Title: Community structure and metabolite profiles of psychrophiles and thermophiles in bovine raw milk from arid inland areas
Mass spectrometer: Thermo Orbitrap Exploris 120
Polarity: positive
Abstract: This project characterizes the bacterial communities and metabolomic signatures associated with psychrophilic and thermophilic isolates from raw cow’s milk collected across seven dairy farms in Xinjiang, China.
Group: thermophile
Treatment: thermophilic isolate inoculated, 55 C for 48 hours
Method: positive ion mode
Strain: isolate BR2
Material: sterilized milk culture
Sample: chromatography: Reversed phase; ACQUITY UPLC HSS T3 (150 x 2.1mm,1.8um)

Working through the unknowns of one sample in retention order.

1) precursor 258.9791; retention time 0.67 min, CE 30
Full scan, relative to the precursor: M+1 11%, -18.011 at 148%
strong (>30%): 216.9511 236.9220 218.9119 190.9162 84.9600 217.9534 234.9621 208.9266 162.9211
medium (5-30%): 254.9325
Reads as inorganic or metal-containing ion.

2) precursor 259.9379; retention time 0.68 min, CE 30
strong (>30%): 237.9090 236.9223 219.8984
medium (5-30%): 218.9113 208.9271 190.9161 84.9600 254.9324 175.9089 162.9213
Reads as inorganic or metal-containing ion. The spectrum may be mixed.

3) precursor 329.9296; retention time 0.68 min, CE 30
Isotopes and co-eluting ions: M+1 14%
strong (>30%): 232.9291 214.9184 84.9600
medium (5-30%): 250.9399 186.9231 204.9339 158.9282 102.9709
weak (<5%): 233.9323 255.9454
Reads as inorganic or metal-containing ion.

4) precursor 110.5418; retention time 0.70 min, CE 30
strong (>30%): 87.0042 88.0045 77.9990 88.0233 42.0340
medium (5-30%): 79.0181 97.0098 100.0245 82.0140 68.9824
No annotation. The spectrum may be mixed.

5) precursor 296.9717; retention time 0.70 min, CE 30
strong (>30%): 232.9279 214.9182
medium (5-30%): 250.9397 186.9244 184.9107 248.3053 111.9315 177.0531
Reads as inorganic or metal-containing ion.

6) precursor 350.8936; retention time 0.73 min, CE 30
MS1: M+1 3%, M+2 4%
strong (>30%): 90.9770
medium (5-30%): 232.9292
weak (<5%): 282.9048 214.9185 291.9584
Reads as inorganic or metal-containing ion.

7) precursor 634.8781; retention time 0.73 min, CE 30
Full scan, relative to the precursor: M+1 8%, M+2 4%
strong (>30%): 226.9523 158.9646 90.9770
Reads as inorganic or metal-containing ion.

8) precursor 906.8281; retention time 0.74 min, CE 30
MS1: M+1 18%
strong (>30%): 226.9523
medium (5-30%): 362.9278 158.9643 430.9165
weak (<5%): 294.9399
Likely salt cluster ion: C13H13O26Na14+.
